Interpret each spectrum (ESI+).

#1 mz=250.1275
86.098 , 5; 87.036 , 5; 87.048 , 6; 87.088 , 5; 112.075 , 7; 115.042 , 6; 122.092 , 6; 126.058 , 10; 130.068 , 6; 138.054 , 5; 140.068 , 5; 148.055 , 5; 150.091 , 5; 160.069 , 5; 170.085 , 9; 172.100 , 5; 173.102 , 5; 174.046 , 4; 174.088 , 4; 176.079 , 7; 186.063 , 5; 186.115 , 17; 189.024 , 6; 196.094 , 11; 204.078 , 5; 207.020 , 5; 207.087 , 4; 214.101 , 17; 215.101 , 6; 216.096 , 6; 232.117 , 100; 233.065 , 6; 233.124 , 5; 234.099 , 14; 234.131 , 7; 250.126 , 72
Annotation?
Neutral losses: H2O to 232.117. Fragments with one fitting formula: 112.075 C6H10NO+. Formula candidates: C10H20NO6+ 0.42. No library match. RT 20 s.

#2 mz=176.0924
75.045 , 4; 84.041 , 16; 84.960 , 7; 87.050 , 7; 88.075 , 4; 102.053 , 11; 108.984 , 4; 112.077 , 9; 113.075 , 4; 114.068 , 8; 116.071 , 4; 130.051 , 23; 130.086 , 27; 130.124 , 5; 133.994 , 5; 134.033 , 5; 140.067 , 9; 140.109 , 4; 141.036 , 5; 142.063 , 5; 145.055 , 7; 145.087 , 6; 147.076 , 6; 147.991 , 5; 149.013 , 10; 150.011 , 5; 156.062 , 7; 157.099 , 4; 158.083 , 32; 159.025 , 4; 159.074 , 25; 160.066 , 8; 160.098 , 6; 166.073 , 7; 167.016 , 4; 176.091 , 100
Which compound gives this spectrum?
Composition C7H14NO4+; not identified further. This scan alone may not settle the call. RT 20 s.

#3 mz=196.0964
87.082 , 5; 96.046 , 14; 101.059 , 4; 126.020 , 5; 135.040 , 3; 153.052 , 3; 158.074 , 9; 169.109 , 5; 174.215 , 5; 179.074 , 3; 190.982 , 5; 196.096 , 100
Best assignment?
Tentative composition C10H14NO3+. RT 45 s.

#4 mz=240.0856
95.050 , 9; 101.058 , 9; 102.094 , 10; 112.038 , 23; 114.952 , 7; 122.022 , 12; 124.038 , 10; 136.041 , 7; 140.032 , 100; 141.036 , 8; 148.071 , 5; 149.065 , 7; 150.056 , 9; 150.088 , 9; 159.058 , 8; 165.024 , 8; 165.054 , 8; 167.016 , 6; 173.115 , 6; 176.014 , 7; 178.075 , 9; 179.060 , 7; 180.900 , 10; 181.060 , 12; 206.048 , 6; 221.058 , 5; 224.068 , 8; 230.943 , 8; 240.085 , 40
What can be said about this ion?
Tentative composition C11H14NO5+. This scan alone may not settle the call. RT 46 s.

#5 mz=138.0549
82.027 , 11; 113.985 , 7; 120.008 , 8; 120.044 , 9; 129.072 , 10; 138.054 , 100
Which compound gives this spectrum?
Composition C7H8NO2+; not identified further. RT 66 s.

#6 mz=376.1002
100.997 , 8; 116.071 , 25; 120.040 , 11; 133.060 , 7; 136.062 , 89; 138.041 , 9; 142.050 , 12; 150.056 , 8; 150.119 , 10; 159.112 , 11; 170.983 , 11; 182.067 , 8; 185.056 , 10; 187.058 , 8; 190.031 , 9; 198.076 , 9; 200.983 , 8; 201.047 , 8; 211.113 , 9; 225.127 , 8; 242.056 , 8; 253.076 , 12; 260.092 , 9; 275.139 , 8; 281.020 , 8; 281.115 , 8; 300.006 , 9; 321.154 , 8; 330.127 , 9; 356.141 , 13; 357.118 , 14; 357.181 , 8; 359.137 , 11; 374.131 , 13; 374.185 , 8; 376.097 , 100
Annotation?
Fragments with one fitting formula: 142.050 C6H8NO3+, 116.071 C5H10NO2+. Formula: undetermined. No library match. RT 66 s.

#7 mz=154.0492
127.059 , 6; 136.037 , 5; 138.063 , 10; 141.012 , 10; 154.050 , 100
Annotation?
Tentative composition C7H8NO3+. RT 67 s.

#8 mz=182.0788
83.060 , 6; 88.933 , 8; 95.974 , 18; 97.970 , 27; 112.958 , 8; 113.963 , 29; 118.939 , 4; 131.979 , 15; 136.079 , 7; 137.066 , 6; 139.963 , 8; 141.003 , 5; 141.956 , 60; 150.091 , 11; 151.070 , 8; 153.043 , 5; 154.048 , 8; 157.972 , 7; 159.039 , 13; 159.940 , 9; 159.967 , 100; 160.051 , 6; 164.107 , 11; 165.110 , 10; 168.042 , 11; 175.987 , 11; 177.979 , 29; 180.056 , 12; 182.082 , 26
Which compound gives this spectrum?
Formula: undetermined. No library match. RT 68 s.

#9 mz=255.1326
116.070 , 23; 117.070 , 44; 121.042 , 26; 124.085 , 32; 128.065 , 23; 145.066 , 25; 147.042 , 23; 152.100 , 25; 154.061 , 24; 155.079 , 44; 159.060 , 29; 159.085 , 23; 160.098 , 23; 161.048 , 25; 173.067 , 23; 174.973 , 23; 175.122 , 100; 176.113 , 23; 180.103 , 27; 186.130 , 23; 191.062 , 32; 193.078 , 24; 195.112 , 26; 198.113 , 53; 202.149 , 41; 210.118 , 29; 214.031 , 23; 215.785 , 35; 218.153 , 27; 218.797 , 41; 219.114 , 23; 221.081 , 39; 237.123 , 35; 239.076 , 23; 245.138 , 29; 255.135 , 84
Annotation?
Neutral losses: C2H4O2 to 195.112. Fragments with one fitting formula: 117.070 C9H9+, 116.070 C5H10NO2+. Formula: undetermined. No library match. RT 72 s.

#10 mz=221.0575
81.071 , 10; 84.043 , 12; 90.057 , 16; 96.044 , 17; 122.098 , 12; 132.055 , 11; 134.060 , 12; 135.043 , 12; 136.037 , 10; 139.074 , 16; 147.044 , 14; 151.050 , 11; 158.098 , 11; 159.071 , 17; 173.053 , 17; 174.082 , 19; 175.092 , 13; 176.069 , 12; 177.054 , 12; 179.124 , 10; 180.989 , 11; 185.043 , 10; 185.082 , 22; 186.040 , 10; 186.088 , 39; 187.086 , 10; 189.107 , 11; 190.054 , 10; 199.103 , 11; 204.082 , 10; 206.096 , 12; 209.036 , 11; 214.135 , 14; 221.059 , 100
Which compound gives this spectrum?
Tentative composition C10H10ClN4+. The call may need more than this one scan. Much of the strong signal is not assigned to this ion. RT 76 s.

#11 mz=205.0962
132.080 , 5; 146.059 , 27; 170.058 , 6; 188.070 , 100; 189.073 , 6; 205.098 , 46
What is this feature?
[M+H]+ of C11H12N2O2, probably Tryptophan, NC(Cc1c[nH]c2ccccc12)C(=O)O. Likely class: Indoles and derivatives. This scan alone may not settle the call. RT 78 s.
Possible structures for C11H12N2O2 [M+H]+ (probability): Tryptophan, NC(Cc1c[nH]c2ccccc12)C(=O)O: 87%; none of these: 13%
Peak formulas, by exact mass: 132.080 C9H10N+ from *Cc1c[nH]c2ccccc12; 146.059 C9H8NO+; 188.070 C11H10NO2+; 205.098 C11H13N2O2+ (precursor)

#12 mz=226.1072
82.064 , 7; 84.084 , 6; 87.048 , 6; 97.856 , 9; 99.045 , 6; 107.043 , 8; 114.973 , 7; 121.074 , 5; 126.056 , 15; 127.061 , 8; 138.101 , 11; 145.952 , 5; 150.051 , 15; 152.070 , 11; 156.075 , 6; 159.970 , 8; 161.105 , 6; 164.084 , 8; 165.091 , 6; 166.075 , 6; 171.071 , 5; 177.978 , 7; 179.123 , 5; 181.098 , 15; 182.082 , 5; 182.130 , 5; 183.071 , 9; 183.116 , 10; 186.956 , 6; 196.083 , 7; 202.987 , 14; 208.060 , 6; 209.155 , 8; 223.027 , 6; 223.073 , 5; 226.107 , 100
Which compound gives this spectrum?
Tentative composition C11H16NO4+. The call may need more than this one scan. RT 78 s.

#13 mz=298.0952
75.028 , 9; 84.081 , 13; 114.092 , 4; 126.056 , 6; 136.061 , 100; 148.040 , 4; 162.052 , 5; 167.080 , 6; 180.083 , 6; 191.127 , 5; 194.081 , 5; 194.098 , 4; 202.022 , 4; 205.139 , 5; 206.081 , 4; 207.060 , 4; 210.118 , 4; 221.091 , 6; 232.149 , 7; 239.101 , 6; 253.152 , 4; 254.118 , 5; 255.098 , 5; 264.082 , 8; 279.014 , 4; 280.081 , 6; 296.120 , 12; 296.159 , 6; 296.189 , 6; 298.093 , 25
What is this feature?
[M+H]+ of C11H15N5O3S; best candidate, uncertain: 5'-methylthioadenosine, CSCC1OC(n2cnc3c(N)ncnc32)C(O)C1O. This scan alone may not settle the call. RT 81 s.
Possible structures for C11H15N5O3S [M+H]+ (probability): 5'-methylthioadenosine, CSCC1OC(n2cnc3c(N)ncnc32)C(O)C1O: 59%; none of these: 41%
Peak formulas, by exact mass: 84.081 C5H10N+; 136.061 C5H6N5+; 298.093 C11H16N5O3S+ (precursor)

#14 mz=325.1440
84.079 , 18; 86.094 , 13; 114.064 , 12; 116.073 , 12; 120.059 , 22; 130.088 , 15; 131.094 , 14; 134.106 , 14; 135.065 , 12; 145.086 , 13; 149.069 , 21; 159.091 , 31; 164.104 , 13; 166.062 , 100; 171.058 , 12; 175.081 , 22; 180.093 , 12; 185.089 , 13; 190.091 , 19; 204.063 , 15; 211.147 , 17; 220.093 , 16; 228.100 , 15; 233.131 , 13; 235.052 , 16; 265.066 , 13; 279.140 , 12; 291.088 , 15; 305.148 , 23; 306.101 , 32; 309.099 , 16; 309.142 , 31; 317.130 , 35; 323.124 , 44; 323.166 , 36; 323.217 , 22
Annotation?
Fragments with one fitting formula: 159.091 C10H11N2+, 145.086 C7H13O3+. Commonly read as 159.091 (tryptophan immonium), though other structures fit. Formula: undetermined. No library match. RT 82 s.

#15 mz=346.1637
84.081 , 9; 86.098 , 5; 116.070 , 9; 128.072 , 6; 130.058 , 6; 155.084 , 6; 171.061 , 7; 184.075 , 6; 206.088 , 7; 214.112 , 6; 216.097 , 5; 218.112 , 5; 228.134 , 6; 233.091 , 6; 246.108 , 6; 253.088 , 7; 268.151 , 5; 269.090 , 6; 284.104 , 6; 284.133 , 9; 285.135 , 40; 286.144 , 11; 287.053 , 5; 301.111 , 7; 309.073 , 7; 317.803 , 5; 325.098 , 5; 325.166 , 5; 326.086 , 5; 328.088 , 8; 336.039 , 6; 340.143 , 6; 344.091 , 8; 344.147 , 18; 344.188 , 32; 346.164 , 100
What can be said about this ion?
Fragments with one fitting formula: 116.070 C5H10NO2+, 84.081 C5H10N+. Commonly read as 84.081 (lysine or pipecolate immonium), though other structures fit. Formula: undetermined. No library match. RT 83 s.

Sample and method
Source: Mus musculus
Acquired on: Bruker impact HD (Q-TOF)
Preparation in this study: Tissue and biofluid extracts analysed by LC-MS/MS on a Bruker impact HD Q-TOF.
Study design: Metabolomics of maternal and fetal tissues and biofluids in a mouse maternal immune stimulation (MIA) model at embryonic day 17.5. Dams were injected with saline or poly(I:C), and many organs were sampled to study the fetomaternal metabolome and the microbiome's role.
Treatment: saline (vehicle control)
Material: feces
Time: embryonic day 17.5
Title: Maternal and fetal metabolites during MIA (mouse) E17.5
